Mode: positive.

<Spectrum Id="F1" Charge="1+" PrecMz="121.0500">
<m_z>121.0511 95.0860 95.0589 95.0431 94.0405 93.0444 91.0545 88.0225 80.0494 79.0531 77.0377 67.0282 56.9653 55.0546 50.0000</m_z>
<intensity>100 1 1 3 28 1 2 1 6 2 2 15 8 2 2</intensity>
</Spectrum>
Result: C5H5N4+; most likely C5H4N4 as [M+H]+. No structure assigned. This spectrum alone may not be enough to confirm it. RT = 1086 s.
Candidates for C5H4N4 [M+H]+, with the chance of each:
  Purine, c1ncc2nc[nH]c2n1, p=0.51
  something else, p=0.49
Peak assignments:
  m/z 121.0511 C5H5N4+ (precursor)
  m/z 94.0405 C4H4N3+ (HCN lost)
  m/z 67.0282 C3H3N2+ (C2H2N2 lost)

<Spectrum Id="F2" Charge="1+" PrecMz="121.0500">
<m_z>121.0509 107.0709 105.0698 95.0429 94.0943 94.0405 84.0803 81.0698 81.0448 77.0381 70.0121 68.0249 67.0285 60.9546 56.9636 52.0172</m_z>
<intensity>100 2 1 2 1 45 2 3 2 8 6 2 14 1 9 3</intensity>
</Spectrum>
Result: [M+H]+ of C5H4N4; best candidate, uncertain: Purine, c1ncc2nc[nH]c2n1. RT = 1030 s.
Candidates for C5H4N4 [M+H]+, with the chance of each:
  Purine, c1ncc2nc[nH]c2n1, p=0.68
  2,4,7,8-tetrazabicyclo[4.2.1]nona-1(8),2,4,6(9)-tetraene, C1=NC=Nc2cc1[nH]n2, p=0.03
  something else, p=0.29
Peak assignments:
  m/z 121.0509 C5H5N4+ (precursor)
  m/z 94.0405 C4H4N3+ (HCN lost)
  m/z 81.0448 C4H5N2+ (CN2 lost)
  m/z 67.0285 C3H3N2+ (C2H2N2 lost)
  m/z 52.0172 C3H2N+ (C2H3N3 lost)

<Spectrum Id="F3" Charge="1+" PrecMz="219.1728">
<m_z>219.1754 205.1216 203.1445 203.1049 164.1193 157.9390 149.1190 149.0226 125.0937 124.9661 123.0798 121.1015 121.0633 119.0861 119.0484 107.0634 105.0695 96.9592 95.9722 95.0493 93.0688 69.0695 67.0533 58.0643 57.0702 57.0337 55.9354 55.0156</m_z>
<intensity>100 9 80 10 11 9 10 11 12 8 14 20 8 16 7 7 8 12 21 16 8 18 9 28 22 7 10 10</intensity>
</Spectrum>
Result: Ion formula probably C15H23O+. RT = 1028 s

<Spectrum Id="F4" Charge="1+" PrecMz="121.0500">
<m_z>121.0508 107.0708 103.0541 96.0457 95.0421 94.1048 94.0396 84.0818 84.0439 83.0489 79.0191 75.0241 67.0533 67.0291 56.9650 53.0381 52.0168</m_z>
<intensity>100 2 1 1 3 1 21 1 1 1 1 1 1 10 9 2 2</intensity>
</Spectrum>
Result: [M+H]+ of C5H4N4; best candidate, uncertain: Purine, c1ncc2nc[nH]c2n1. RT = 1053 s.
Candidates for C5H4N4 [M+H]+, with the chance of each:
  Purine, c1ncc2nc[nH]c2n1, p=0.69
  2,4,7,8-tetrazabicyclo[4.2.1]nona-1(8),2,4,6(9)-tetraene, C1=NC=Nc2cc1[nH]n2, p=0.03
  something else, p=0.28
Peak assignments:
  m/z 121.0508 C5H5N4+ (precursor)
  m/z 94.0396 C4H4N3+ (HCN lost)
  m/z 67.0291 C3H3N2+ (C2H2N2 lost)

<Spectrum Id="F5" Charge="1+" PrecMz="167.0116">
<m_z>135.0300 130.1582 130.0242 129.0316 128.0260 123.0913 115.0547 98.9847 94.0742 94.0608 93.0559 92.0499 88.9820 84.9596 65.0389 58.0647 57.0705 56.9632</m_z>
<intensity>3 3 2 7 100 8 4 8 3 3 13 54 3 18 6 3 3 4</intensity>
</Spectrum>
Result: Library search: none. No formula scored well. Low-mass fragments fit 92.0499 C6H6N+. RT = 1073 s

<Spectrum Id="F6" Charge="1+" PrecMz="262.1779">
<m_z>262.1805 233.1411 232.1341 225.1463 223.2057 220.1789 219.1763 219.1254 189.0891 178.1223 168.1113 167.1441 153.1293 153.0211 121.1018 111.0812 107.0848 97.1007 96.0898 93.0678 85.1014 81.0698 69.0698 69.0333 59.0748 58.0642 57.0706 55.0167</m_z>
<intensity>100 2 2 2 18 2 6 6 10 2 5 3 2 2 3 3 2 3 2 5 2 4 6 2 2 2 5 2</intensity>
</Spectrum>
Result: Ion formula probably C16H24NO2+. RT = 1046 s

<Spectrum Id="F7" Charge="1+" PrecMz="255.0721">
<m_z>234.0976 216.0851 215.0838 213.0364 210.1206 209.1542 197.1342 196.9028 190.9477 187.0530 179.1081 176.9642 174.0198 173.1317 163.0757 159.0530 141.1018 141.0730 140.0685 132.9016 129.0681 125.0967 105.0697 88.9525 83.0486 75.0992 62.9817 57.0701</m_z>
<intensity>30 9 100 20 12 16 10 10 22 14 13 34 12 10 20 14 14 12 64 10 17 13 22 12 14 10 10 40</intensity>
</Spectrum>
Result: Ion formula probably C12H12N2NaO3+. A better scan would help confirm this. Much of the strong signal is not assigned to this ion. RT = 1038 s

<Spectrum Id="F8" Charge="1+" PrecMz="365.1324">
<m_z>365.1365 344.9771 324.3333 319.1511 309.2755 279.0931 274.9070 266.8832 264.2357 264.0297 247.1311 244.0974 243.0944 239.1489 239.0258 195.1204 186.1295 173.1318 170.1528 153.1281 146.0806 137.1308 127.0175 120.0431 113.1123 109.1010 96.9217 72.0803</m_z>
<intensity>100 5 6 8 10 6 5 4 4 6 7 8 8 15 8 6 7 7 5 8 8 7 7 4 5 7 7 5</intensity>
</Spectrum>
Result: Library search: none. No formula scored well. Low-mass fragments fit 173.1318 C13H17+, 153.1281 C10H17O+, 146.0806 C6H12NO3+, 109.1010 C8H13+, 72.0803 C4H10N+. RT = 1112 s

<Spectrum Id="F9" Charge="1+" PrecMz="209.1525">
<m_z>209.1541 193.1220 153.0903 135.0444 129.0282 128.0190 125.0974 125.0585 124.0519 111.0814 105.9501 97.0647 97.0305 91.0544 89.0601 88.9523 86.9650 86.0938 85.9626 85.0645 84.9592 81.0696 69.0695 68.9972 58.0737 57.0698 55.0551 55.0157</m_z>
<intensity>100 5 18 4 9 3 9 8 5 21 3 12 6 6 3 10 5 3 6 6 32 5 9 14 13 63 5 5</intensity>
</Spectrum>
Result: Ion formula probably C13H21O2+. RT = 1056 s.
Peak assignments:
  m/z 209.1541 C13H21O2+ (precursor)
  m/z 193.1220 C12H17O2+ (CH4 lost)
  m/z 153.0903 C9H13O2+ (C4H8 lost)
  m/z 111.0814 C7H11O+ (C6H10O lost)
  m/z 97.0647 C6H9O+
  m/z 91.0544 C7H7+
  m/z 85.0645 C5H9O+
  m/z 81.0696 C6H9+
  m/z 69.0695 C5H9+
  m/z 68.9972 C3HO2+
  m/z 57.0698 C4H9+
  m/z 55.0551 C4H7+

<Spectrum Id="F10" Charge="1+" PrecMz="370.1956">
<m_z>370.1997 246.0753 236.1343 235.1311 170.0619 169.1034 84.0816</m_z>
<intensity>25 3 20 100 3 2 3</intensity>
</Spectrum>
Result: Ion formula probably C20H29NNaO4+. RT = 1061 s.
Peak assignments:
  m/z 370.1997 C20H29NNaO4+ (precursor)
  m/z 235.1311 C12H20NaO3+

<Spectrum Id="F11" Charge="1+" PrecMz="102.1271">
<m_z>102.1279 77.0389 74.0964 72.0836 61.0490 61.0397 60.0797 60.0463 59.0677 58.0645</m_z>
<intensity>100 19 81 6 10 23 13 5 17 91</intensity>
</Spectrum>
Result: Ion formula probably C6H16N+. This spectrum alone may not be enough to confirm it. RT = 1082 s.
Candidates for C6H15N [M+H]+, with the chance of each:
  Triethylamine, CCN(CC)CC, p=0.39
  something else, p=0.61
Peak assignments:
  m/z 102.1279 C6H16N+ (precursor)
  m/z 74.0964 C4H12N+ (C2H4 lost)
  m/z 58.0645 C3H8N+ (C3H8 lost)

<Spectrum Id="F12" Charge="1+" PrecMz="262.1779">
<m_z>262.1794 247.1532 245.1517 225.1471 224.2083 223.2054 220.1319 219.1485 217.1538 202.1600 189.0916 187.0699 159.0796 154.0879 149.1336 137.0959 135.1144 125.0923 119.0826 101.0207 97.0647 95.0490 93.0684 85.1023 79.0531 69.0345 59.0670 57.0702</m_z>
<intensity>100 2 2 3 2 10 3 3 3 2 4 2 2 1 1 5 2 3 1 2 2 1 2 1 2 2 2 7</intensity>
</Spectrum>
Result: Ion formula C16H24NO2+; adduct and structure open. RT = 1018 s

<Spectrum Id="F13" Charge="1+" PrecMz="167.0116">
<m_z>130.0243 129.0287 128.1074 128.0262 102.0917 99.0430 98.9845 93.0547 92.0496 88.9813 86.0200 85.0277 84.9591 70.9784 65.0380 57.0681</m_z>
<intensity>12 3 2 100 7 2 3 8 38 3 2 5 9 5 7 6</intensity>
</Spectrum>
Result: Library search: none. No formula scored well. Low-mass fragments fit 92.0496 C6H6N+, 85.0277 C4H5O2+. RT = 1104 s

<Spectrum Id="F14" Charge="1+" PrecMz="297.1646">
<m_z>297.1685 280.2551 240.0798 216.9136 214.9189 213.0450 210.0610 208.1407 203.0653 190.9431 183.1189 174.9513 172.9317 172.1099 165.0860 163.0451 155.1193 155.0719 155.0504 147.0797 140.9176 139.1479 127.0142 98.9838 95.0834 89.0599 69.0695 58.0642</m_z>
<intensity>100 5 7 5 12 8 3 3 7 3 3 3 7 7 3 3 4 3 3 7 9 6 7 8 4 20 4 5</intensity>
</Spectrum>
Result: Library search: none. No formula scored well. Low-mass fragments fit 139.1479 C10H19+, 89.0599 C4H9O2+, 69.0695 C5H9+. RT = 1017 s

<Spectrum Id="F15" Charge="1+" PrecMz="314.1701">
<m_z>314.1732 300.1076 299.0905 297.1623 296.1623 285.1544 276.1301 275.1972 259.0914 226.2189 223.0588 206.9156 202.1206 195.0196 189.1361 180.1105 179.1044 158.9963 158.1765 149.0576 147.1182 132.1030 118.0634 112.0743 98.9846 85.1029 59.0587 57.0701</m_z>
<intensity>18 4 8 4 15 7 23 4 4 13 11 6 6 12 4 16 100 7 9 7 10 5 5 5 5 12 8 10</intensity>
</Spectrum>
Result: Ion formula probably C17H25NNaO3+. RT = 1094 s.
Peak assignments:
  m/z 314.1732 C17H25NNaO3+ (precursor)
  m/z 296.1623 C17H23NNaO2+ (H2O lost)
  m/z 202.1206 C11H17NNaO+
  m/z 179.1044 C9H16NaO2+
  m/z 149.0576 C7H10NaO2+
  m/z 132.1030 C6H14NO2+
  m/z 118.0634 C6H9NNa+
  m/z 112.0743 C4H11NNaO+
  m/z 57.0701 C4H9+

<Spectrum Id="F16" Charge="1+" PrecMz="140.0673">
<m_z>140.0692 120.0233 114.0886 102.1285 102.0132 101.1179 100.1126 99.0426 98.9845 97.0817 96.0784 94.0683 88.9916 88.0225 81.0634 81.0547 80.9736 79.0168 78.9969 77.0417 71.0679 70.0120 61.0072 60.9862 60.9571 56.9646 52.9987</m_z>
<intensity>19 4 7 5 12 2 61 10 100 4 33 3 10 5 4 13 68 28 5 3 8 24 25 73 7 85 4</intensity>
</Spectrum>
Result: Ion formula probably C5H11NNaO2+. This spectrum alone may not be enough to confirm it. Much of the strong signal is not assigned to this ion. RT = 1005 s

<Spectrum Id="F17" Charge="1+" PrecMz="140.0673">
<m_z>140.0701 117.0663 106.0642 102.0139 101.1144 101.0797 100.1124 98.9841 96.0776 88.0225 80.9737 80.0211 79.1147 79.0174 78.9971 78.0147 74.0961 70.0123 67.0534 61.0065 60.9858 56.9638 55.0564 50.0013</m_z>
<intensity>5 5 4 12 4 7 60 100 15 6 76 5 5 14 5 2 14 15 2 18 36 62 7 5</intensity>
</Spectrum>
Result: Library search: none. No formula scored well. RT = 1045 s

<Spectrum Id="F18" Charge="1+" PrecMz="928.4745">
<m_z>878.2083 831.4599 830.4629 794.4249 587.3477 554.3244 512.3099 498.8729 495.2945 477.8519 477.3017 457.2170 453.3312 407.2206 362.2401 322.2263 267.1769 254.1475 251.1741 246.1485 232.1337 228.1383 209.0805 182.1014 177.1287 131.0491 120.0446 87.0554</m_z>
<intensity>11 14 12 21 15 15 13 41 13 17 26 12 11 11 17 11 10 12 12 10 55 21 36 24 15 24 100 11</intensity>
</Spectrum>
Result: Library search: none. No formula scored well. Low-mass fragments fit 87.0554 C3H7N2O+. RT = 1081 s

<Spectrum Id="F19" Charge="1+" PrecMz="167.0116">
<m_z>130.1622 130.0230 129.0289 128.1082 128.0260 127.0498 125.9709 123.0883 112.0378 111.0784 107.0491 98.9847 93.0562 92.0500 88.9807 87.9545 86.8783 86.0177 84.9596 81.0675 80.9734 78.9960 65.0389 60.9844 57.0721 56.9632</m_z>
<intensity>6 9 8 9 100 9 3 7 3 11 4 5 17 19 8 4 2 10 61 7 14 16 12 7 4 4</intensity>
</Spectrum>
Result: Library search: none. No formula scored well. Low-mass fragments fit 92.0500 C6H6N+. RT = 1019 s

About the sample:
Source: Streptomyces sp.
Preparation in this study: Extracts of broth and mycelium from cultures in medium A and GYM, some with XAD resin; Agilent 6550 Q-TOF LC-MS; data converted to mzXML.
Extract: XAD resin adsorption
Medium: GYM
Material: culture broth
Strain: CBMAI 2043
Title: Endophytic Streptomyces sp. CBMAI 2043
